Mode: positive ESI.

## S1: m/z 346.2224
m/z = 74.096; abundance = 78; id = C4H12N+
m/z = 113.006; abundance = 86
m/z = 113.060; abundance = 100; id = C6H9O2+
m/z = 123.080; abundance = 82; id = C8H11O+
m/z = 218.009; abundance = 77
What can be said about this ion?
Ion formula probably C17H32NO6+. Estimated probability 0.53. Elutes at 0.0 min. Collision energy 30.
Candidates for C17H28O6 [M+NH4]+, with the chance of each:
C=CC(=O)OCCCOCC(C)(C)COCCCOC(=O)C=C 0.10
not listed 0.90

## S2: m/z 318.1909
m/z = 95.085; abundance = 27; id = C7H11+
m/z = 97.065; abundance = 81; id = C6H9O+
m/z = 99.044; abundance = 100; id = C5H7O2+
m/z = 101.059; abundance = 58; id = C5H9O2+
m/z = 113.060; abundance = 42; id = C6H9O2+
m/z = 115.075; abundance = 66; id = C6H11O2+
m/z = 123.081; abundance = 32; id = C8H11O+
m/z = 137.096; abundance = 45; id = C9H13O+
m/z = 157.087; abundance = 38
m/z = 284.014; abundance = 26
Annotation?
Ion C15H28NO6+, likely [M+NH4]+ of C15H24O6; structure open. Estimated probability 0.88. Elutes at 0.0 min. Collision energy 30.

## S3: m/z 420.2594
m/z = 95.085; abundance = 91; id = C7H11+
m/z = 97.065; abundance = 100; id = C6H9O+
m/z = 113.059; abundance = 79; id = C6H9O2+
m/z = 122.161; abundance = 80
m/z = 143.160; abundance = 73
m/z = 179.069; abundance = 87; id = C10H11O3+
m/z = 232.054; abundance = 73
m/z = 415.104; abundance = 74
Annotation?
Ion C20H38NO8+, likely [M+NH4]+ of C20H34O8; structure open. A better scan would help confirm this. Estimated probability 0.81. Elutes at 0.0 min. Collision energy 30.

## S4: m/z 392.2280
m/z = 88.112; abundance = 91; id = C5H14N+
m/z = 97.064; abundance = 100; id = C6H9O+
m/z = 99.044; abundance = 95; id = C5H7O2+
m/z = 101.061; abundance = 38
m/z = 113.060; abundance = 66; id = C6H9O2+
m/z = 115.076; abundance = 48; id = C6H11O2+
m/z = 149.023; abundance = 48; id = C8H5O3+
What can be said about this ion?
Ion formula probably C18H34NO8+. Estimated probability 0.68. Elutes at 0.0 min. Collision energy 30.

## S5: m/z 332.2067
m/z = 88.112; abundance = 87; id = C5H14N+
m/z = 98.035; abundance = 40
m/z = 101.060; abundance = 48; id = C5H9O2+
m/z = 169.086; abundance = 100; id = C9H13O3+
Annotation?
Ion formula probably C16H30NO6+. A better scan would help confirm this. Estimated probability 0.89. Elutes at 0.0 min. Collision energy 30.

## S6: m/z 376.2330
m/z = 88.112; abundance = 87; id = C5H14N+
m/z = 97.065; abundance = 50; id = C6H9O+
m/z = 99.044; abundance = 100; id = C5H7O2+
m/z = 113.060; abundance = 68; id = C6H9O2+
m/z = 123.080; abundance = 42; id = C8H11O+
m/z = 153.054; abundance = 43; id = C8H9O3+
m/z = 197.851; abundance = 45
m/z = 245.202; abundance = 46
What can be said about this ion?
Ion formula probably C18H34NO7+. Estimated probability 0.67. Elutes at 0.0 min. Collision energy 30.

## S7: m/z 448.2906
m/z = 59.954; abundance = 17
m/z = 88.112; abundance = 100; id = C5H14N+
m/z = 97.065; abundance = 16; id = C6H9O+
m/z = 99.043; abundance = 21; id = C5H7O2+
m/z = 108.089; abundance = 16
m/z = 324.960; abundance = 14
Best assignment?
Ion formula probably C22H42NO8+. Estimated probability 0.51. Elutes at 0.0 min. Collision energy 30.

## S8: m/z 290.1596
m/z = 101.060; abundance = 22; id = C5H9O2+
m/z = 127.076; abundance = 36; id = C7H11O2+
m/z = 167.106; abundance = 19; id = C10H15O2+
m/z = 169.086; abundance = 100; id = C9H13O3+
m/z = 217.981; abundance = 13
m/z = 227.127; abundance = 31; id = C12H19O4+ loss of CH5NO2
Annotation?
Ion C13H24NO6+, likely [M+NH4]+ of C13H20O6; structure open. Estimated probability 0.85. Elutes at 0.0 min. Collision energy 30.

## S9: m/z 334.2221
m/z = 55.054; abundance = 17; id = C4H7+
m/z = 97.065; abundance = 100; id = C6H9O+
m/z = 99.044; abundance = 30; id = C5H7O2+
m/z = 101.059; abundance = 48; id = C5H9O2+
m/z = 109.065; abundance = 23; id = C7H9O+
m/z = 111.044; abundance = 26; id = C6H7O2+
m/z = 111.080; abundance = 32; id = C7H11O+
m/z = 113.060; abundance = 49; id = C6H9O2+
m/z = 115.075; abundance = 38; id = C6H11O2+
m/z = 131.070; abundance = 34; id = C6H11O3+
m/z = 169.086; abundance = 17; id = C9H13O3+
m/z = 226.084; abundance = 18
m/z = 310.920; abundance = 19
What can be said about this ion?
Ion C16H32NO6+, likely [M+NH4]+ of C16H28O6; structure open. Estimated probability 0.75. The spectrum may be mixed. Elutes at 0.0 min. Collision energy 30.

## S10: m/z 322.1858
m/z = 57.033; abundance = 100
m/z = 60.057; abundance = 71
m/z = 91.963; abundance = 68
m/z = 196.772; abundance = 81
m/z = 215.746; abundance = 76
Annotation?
Composition C14H28NO7+; not identified further. A better scan would help confirm this. Some main peaks are unassigned, so the spectrum may be mixed. Elutes at 0.0 min. Collision energy 30.

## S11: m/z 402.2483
m/z = 88.112; abundance = 100; id = C5H14N+
m/z = 102.128; abundance = 62; id = C6H16N+
m/z = 148.152; abundance = 46
m/z = 286.684; abundance = 51
What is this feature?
Ion formula probably C20H36NO7+. This ion alone may not settle the call. Estimated probability 0.81. The spectrum may be mixed. Elutes at 0.0 min. Collision energy 30.

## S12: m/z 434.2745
m/z = 59.060; abundance = 53
m/z = 88.112; abundance = 100; id = C5H14N+
m/z = 104.951; abundance = 43
m/z = 109.065; abundance = 46; id = C7H9O+
m/z = 118.030; abundance = 45
What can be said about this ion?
Ion formula probably C21H40NO8+. A better scan would help confirm this. Estimated probability 0.80. The spectrum may be mixed. Elutes at 0.0 min. Collision energy 30.

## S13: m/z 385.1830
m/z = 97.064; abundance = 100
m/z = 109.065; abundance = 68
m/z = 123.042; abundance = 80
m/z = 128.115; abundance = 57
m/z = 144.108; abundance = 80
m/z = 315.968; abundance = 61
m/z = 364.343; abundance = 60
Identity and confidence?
Composition C17H30NaO8+; not identified further. This ion alone may not settle the call. The spectrum may be mixed. Elutes at 0.0 min. Collision energy 30.

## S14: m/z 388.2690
m/z = 88.112; abundance = 100; id = C5H14N+
m/z = 99.044; abundance = 22; id = C5H7O2+
m/z = 102.128; abundance = 25; id = C6H16N+
m/z = 123.080; abundance = 18; id = C8H11O+
m/z = 236.011; abundance = 16
Best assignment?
Ion formula probably C20H38NO6+. Estimated probability 0.54. The spectrum may be mixed. Elutes at 0.1 min. Collision energy 30.

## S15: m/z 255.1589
m/z = 97.065; abundance = 33; id = C6H9O+
m/z = 109.065; abundance = 28; id = C7H9O+
m/z = 109.101; abundance = 35; id = C8H13+
m/z = 111.044; abundance = 100; id = C6H7O2+
m/z = 121.101; abundance = 31; id = C9H13+
m/z = 123.080; abundance = 28; id = C8H11O+
m/z = 167.107; abundance = 34; id = C10H15O2+ loss of C4H8O2
m/z = 195.248; abundance = 32
What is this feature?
Ion formula probably C14H23O4+. Estimated probability 0.84. The spectrum may be mixed. Elutes at 0.1 min. Collision energy 30.

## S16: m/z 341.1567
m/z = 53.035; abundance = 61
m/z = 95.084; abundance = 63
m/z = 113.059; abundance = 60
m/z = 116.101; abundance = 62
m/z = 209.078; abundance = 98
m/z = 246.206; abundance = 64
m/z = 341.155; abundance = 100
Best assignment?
Ion formula probably C15H26NaO7+. A better scan would help confirm this. The spectrum may be mixed. Elutes at 0.1 min. Collision energy 30.

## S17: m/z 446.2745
m/z = 64.890; abundance = 28
m/z = 88.112; abundance = 100
m/z = 143.106; abundance = 32; id = C8H15O2+
m/z = 249.228; abundance = 26
m/z = 381.074; abundance = 31
m/z = 400.153; abundance = 27
Best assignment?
Ion formula probably C22H40NO8+. A better scan would help confirm this. Estimated probability 0.84. The spectrum may be mixed. Elutes at 0.1 min. Collision energy 30.

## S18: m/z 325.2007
m/z = 121.101; abundance = 98; id = C9H13+
m/z = 123.080; abundance = 100; id = C8H11O+
m/z = 147.091; abundance = 51
m/z = 169.085; abundance = 53; id = C9H13O3+
Annotation?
Ion formula probably C18H29O5+. Estimated probability 0.71. The spectrum may be mixed. Elutes at 0.1 min. Collision energy 30.
Candidates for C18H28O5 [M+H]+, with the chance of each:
CC(=O)CC1OC2OC3(C)CCC4C(C)CCC(C1C)C24OO3 0.11
not listed 0.89

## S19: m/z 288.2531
m/z = 62.891; abundance = 22
m/z = 88.075; abundance = 69; id = C4H10NO+
m/z = 106.086; abundance = 100; id = C4H12NO2+
m/z = 121.101; abundance = 20; id = C9H13+
m/z = 142.111; abundance = 24
Identity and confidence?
[M+H]+ of C16H33NO3; a weak lead is Lauryl diethanolamide, CCCCCCCCCCCC(=O)N(CCO)CCO or something close to it. Class: Fatty Acyls. Estimated probability 0.56. The spectrum may be mixed. Elutes at 0.1 min. Collision energy 30.
Candidates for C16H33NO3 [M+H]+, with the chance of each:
Lauryl diethanolamide, CCCCCCCCCCCC(=O)N(CCO)CCO 0.56
not listed 0.44

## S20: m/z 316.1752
m/z = 88.112; abundance = 47; id = C5H14N+
m/z = 97.064; abundance = 67; id = C6H9O+
m/z = 111.044; abundance = 100; id = C6H7O2+
m/z = 113.060; abundance = 60; id = C6H9O2+
m/z = 162.925; abundance = 43
What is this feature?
Ion formula probably C15H26NO6+. Estimated probability 0.52. The spectrum may be mixed. Elutes at 0.1 min. Collision energy 30.

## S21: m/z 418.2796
m/z = 54.080; abundance = 47
m/z = 88.112; abundance = 100; id = C5H14N+
m/z = 97.065; abundance = 50; id = C6H9O+
m/z = 99.044; abundance = 98; id = C5H7O2+
What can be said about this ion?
Ion formula probably C21H40NO7+. Estimated probability 0.61. The spectrum may be mixed. Elutes at 0.1 min. Collision energy 30.

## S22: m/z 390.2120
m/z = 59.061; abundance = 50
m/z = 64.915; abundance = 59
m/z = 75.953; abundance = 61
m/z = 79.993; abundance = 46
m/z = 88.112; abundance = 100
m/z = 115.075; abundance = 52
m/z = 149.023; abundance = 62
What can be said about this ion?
Ion formula probably C18H32NO8+. A better scan would help confirm this. Some main peaks are unassigned, so the spectrum may be mixed. The spectrum may be mixed. Elutes at 0.1 min. Collision energy 30.

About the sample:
Sample origin: Caenorhabditis elegans
Mass spectrometer: Thermo Orbitrap ID-X Tribrid
Study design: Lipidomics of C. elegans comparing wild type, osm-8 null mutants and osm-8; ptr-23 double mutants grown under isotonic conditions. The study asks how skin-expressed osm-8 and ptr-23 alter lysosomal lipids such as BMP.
Sample metadata: time: day 1 adult; genotype: osm-8(dr170) ptr-23(dr180) double mutant; medium: NGM plates with OP50, 51 mM NaCl; method: positive mode lipidomics, C18; material: whole worms (day 1 adults)
Project: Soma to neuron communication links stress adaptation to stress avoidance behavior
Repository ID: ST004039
